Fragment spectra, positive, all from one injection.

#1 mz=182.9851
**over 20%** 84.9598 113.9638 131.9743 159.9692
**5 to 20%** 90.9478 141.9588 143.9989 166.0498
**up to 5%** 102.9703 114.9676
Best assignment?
Likely inorganic or metal-containing ion. Retention 1.1 min.

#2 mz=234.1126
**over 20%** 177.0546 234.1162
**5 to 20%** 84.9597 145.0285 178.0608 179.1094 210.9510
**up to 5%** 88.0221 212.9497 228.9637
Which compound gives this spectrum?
Candidate ion formulas, none certain: C13H16NO3+ (29% of fragment height). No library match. Retention 1.0 min.

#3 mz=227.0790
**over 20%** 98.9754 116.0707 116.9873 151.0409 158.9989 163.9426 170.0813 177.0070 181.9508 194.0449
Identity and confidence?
Tentative composition C11H12N2NaO2+. This ion alone may not settle the call. Retention 1.1 min.

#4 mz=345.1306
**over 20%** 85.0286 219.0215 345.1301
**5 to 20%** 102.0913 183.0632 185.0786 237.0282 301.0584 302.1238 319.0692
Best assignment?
Mass differences fit HNCO to 302.1238. Small ions: 85.0286 C4H5O2+. No formula scored well. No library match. Retention 1.1 min.

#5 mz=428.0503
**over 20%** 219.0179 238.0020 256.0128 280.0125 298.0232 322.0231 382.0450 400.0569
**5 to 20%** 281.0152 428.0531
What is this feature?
Likely metal adduct ion. Retention 0.8 min.

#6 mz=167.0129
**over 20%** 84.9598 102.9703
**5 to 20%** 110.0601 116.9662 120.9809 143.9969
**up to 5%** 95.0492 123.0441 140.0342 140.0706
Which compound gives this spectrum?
Likely inorganic or metal-containing ion. Retention 0.8 min.

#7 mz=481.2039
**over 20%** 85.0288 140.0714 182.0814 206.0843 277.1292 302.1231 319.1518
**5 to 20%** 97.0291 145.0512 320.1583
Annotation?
C19H33N2O12+; most likely C19H29NO12 as [M+NH4]+. No structure assigned. A better scan would help confirm this. Retention 1.2 min.
Annotated peaks: 85.0288 C4H5O2+ | 97.0291 C5H5O2+ | 140.0714 C7H10NO2+ | 182.0814 C9H12NO3+ | 206.0843 C14H10N2+• | 277.1292 C12H21O7+ | 302.1231 C13H20NO7+ (C6H13NO5 lost) | 319.1518 C13H23N2O7+ (C6H10O5 lost)

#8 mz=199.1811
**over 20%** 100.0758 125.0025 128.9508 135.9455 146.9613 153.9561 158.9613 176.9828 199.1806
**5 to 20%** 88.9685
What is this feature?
Tentative composition C11H23N2O+. The call may need more than this one scan. Much of the strong signal is not assigned to this ion. Retention 1.0 min.

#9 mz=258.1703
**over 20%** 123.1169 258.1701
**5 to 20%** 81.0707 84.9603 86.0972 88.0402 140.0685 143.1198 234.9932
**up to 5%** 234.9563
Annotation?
Ion formula C13H24NO4+; adduct and structure open. A better scan would help confirm this. Retention 1.0 min.

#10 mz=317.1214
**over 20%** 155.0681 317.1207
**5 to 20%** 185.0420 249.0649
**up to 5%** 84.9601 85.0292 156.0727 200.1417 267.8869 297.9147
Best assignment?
Tentative composition C12H22NaO8+. Retention 1.0 min.
Annotated peaks: 85.0292 C4H5O2+ | 155.0681 C6H12NaO3+ (C6H10O5 lost) | 185.0420 C6H10NaO5+ (C6H12O3 lost) | 317.1207 C12H22NaO8+ (precursor)

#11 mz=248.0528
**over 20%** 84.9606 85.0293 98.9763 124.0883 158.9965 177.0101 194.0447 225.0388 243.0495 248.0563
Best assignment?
Ion formula C10H11NNaO5+; adduct and structure open. This ion alone may not settle the call. Much of the strong signal is not assigned to this ion. Retention 1.2 min.

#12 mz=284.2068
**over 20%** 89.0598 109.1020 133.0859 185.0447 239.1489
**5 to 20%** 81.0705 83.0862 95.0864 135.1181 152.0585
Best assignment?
C12H30NO6+; most likely C12H26O6 as [M+NH4]+. No structure assigned. Class: Organooxygen compounds. Retention 0.9 min.
Annotated peaks: 81.0705 C6H9+ | 83.0862 C6H11+ | 89.0598 C4H9O2+ (C8H21NO4 lost) | 95.0864 C7H11+ (C5H19NO6 lost) | 109.1020 C8H13+ (C4H17NO6 lost) | 133.0859 C6H13O3+ (C6H17NO3 lost) | 239.1489 C10H23O6+ (C2H7N lost)
Possible structures for C12H26O6 [M+NH4]+ (probability): 3,6,9,12,15-Pentaoxaheptadecan-1-ol, CCOCCOCCOCCOCCOCCO, p=0.54 | none of these, p=0.46

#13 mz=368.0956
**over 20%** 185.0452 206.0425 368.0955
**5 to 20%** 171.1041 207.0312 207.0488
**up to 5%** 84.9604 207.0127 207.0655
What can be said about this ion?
Tentative composition C14H19NNaO9+. This ion alone may not settle the call. Retention 1.1 min.
Annotated peaks: 185.0452 C8H9O5+ (C6H10NNaO4 lost) | 206.0425 C8H9NNaO4+ (C6H10O5 lost) | 368.0955 C14H19NNaO9+ (precursor)

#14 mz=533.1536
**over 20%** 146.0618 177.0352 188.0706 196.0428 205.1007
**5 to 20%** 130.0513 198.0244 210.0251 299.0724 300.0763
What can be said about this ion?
Tentative composition C20H29N4O11S+. A better scan would help confirm this. Retention 1.1 min.
Annotated peaks: 177.0352 C8H7N3S+• | 188.0706 C11H10NO2+ | 196.0428 C9H10NO2S+ | 198.0244 C4H8NO8+ | 210.0251 C5H8NO8+ | 300.0763 C9H18NO8S+

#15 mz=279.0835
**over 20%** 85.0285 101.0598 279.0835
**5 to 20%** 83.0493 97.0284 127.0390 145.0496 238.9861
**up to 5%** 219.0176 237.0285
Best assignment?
Tentative composition C12H16NaO6+. This ion alone may not settle the call. Retention 1.1 min.
Annotated peaks: 83.0493 C5H7O+ (C7H9NaO5 lost) | 85.0285 C4H5O2+ (C8H11NaO4 lost) | 97.0284 C5H5O2+ (C7H11NaO4 lost) | 101.0598 C5H9O2+ (C7H7NaO4 lost) | 127.0390 C6H7O3+ (C6H9NaO3 lost) | 145.0496 C6H9O4+ (C6H7NaO2 lost) | 279.0835 C12H16NaO6+ (precursor)

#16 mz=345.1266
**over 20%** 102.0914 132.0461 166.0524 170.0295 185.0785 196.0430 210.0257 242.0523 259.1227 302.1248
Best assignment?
Small ions: 102.0914 C5H12NO+. No formula scored well. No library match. Retention 1.0 min.

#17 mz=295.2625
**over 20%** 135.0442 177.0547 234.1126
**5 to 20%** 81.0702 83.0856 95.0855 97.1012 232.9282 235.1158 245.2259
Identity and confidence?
Tentative composition C19H35O2+. Much of the strong signal is not assigned to this ion. Retention 1.1 min.

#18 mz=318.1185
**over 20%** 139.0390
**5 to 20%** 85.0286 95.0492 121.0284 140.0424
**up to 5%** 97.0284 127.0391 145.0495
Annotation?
Tentatively Benzoic acid + 1O, O-Hex, O=C(O)c1ccc(OC2OC(CO)C(O)C(O)C2O)cc1 or a related isomer (C13H16O8, [M+NH4]+). Class: Organooxygen compounds. Retention 0.8 min.
Annotated peaks: 85.0286 C4H5O2+ | 95.0492 C6H7O+ | 121.0284 C7H5O2+ (C6H15NO6 lost) | 127.0391 C6H7O3+ (C7H13NO5 lost) | 139.0390 C7H7O3+ (C6H13NO5 lost) | 145.0495 C6H9O4+ (C7H11NO4 lost)
Possible structures for C13H16O8 [M+NH4]+ (probability): Benzoic acid + 1O, O-Hex, O=C(O)c1ccc(OC2OC(CO)C(O)C(O)C2O)cc1, p=0.14 | glucosyl salicylate, O=C(OC1OC(CO)C(O)C(O)C1O)c1ccccc1O, p=0.04 | 1-(4-Hydroxybenzoyl)glucose, O=C(OC1OC(CO)C(O)C(O)C1O)c1ccc(O)cc1, p=0.04 | none of these, p=0.78

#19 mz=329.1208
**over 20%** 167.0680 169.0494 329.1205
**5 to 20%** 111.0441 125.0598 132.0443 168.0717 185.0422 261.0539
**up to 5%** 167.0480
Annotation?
C13H22NaO8+; most likely C13H22O8 as [M+Na]+. No structure assigned. Retention 1.0 min.
Annotated peaks: 111.0441 C6H7O2+ | 125.0598 C7H9O2+ | 167.0680 C7H12NaO3+ (C6H10O5 lost) | 169.0494 C8H9O4+ (C5H13NaO4 lost) | 185.0422 C6H10NaO5+ (C7H12O3 lost) | 329.1205 C13H22NaO8+ (precursor)

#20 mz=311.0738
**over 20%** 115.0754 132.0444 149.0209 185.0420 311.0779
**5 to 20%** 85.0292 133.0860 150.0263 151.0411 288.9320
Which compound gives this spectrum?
C12H16NaO8+; most likely C12H16O8 as [M+Na]+. No structure assigned. Retention 1.1 min.
Annotated peaks: 85.0292 C4H5O2+ | 115.0754 C6H11O2+ (C6H5NaO6 lost) | 133.0860 C6H13O3+ (C6H3NaO5 lost) | 149.0209 C6H6NaO3+ (C6H10O5 lost) | 185.0420 C6H10NaO5+ (C6H6O3 lost)

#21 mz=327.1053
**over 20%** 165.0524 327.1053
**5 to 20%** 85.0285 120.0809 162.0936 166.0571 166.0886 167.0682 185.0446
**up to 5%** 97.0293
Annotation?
C13H20NaO8+; most likely C13H20O8 as [M+Na]+. No structure assigned. Retention 0.8 min.
Annotated peaks: 85.0285 C4H5O2+ | 97.0293 C5H5O2+ | 165.0524 C7H10NaO3+ (C6H10O5 lost) | 167.0682 C7H12NaO3+ (C6H8O5 lost) | 185.0446 C8H9O5+ (C5H11NaO3 lost) | 327.1053 C13H20NaO8+ (precursor)
Possible structures for C13H20O8 [M+Na]+ (probability): CC1=CC(=O)OC(C)C1OC1OC(CO)C(O)C(O)C1O, p=0.10 | none of these, p=0.90

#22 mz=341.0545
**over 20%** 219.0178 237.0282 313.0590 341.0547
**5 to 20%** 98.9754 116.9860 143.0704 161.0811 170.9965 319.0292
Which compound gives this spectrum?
Mass differences fit CO to 313.0590. Small ions: 143.0704 C7H11O3+. No formula scored well. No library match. Retention 1.2 min.

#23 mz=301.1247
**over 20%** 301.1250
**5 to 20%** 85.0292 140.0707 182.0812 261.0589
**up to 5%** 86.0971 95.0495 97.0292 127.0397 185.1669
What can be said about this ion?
Small ions: 97.0292 C5H5O2+, 95.0495 C6H7O+, 86.0971 C5H12N+, 85.0292 C4H5O2+. Often a marker: 86.0971 (leucine or isoleucine immonium); isomers are possible. No formula scored well. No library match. Retention 1.1 min.

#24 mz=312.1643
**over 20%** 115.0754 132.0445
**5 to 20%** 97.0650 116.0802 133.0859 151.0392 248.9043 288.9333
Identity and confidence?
Tentative composition C12H26NO8+. A better scan would help confirm this. Retention 1.0 min.
Annotated peaks: 97.0650 C6H9O+ | 115.0754 C6H11O2+ (C6H15NO6 lost) | 133.0859 C6H13O3+ (C6H13NO5 lost) | 151.0392 C8H7O3+ (C4H19NO5 lost)

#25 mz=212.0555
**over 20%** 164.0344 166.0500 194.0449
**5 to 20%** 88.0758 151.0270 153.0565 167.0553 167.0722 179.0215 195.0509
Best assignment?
[M+H]+ of C9H9NO5, probably DIMBOA, COc1ccc2c(c1)OC(O)C(=O)N2O. Class: Benzoxazines. Retention 1.0 min.
Annotated peaks: 151.0270 C7H5NO3+• | 164.0344 C8H6NO3+ (CH4O2 lost) | 166.0500 C8H8NO3+ (CH2O2 lost) | 179.0215 C8H5NO4+• | 194.0449 C9H8NO4+ (H2O lost)
Possible structures for C9H9NO5 [M+H]+ (probability): DIMBOA, COc1ccc2c(c1)OC(O)C(=O)N2O, p=0.78 | none of these, p=0.22

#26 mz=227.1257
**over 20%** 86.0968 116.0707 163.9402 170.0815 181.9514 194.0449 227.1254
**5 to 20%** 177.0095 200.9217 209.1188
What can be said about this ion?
Small ions: 170.0815 C8H12NO3+, 86.0968 C5H12N+. Often a marker: 86.0968 (leucine or isoleucine immonium); isomers are possible. No formula scored well. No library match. Retention 1.0 min.

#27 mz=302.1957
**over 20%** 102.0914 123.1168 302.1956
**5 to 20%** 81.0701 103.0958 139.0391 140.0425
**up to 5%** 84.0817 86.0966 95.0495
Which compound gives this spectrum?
Tentatively CC1(C)CC(OC(=O)CCC(=O)O)CC(C)(C)N1CCO (C15H27NO5, [M+H]+). Retention 0.8 min.
Annotated peaks: 81.0701 C6H9+ | 86.0966 C5H12N+ | 95.0495 C6H7O+ | 102.0914 C5H12NO+ | 123.1168 C9H15+ (C6H13NO5 lost) | 139.0391 C7H7O3+ (C8H21NO2 lost) | 302.1956 C15H28NO5+ (precursor)
Possible structures for C15H27NO5 [M+H]+ (probability): CC1(C)CC(OC(=O)CCC(=O)O)CC(C)(C)N1CCO, p=0.63 | CC1(C)CC(O)CC(C)(C)N1CCOC(=O)CCC(=O)O, p=0.05 | CCON1C(C)(C)CC(OC(=O)CCC(=O)O)CC1(C)C, p=0.04 | CC(O)N1C(C)(C)CC(OC(=O)CCC(=O)O)CC1(C)C, p=0.03 | none of these, p=0.25

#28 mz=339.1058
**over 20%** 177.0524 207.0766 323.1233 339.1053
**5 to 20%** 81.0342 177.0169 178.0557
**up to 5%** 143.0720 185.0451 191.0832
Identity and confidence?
Tentative composition C14H20NaO8+. This ion alone may not settle the call. Retention 1.0 min.
Annotated peaks: 81.0342 C5H5O+ | 177.0169 C7H6NaO4+ (C7H14O4 lost) | 177.0524 C8H10NaO3+ (C6H10O5 lost) | 339.1053 C14H20NaO8+ (precursor)

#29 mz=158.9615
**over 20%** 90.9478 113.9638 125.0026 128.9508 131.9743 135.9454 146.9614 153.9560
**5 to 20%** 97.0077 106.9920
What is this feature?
Likely inorganic or metal-containing ion. Retention 1.1 min.

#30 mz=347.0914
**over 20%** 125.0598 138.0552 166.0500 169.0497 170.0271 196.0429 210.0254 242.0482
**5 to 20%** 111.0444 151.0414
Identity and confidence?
C13H19N2O7S+; most likely C13H18N2O7S as [M+H]+. No structure assigned. A better scan would help confirm this. Retention 1.0 min.
Annotated peaks: 111.0444 C6H7O2+ | 125.0598 C7H9O2+ | 138.0552 C7H8NO2+ | 166.0500 C8H8NO3+ (C5H11NO4S lost) | 169.0497 C8H9O4+ (C5H10N2O3S lost) | 170.0271 C7H8NO2S+ (C6H11NO5 lost) | 196.0429 C9H10NO2S+ (C4H9NO5 lost) | 242.0482 C10H12NO4S+ (C3H7NO3 lost)

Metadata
Organism: Zea mays with Bacillus subtilis
Mass spectrometer: Q-Exactive
Preparation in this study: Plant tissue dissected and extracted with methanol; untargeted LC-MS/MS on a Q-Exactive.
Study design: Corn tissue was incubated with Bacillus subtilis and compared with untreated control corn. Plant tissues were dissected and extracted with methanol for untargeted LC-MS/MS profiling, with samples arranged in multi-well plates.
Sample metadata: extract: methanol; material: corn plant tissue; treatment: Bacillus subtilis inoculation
Data set: Corn-Bacillus Interaction V
Accession: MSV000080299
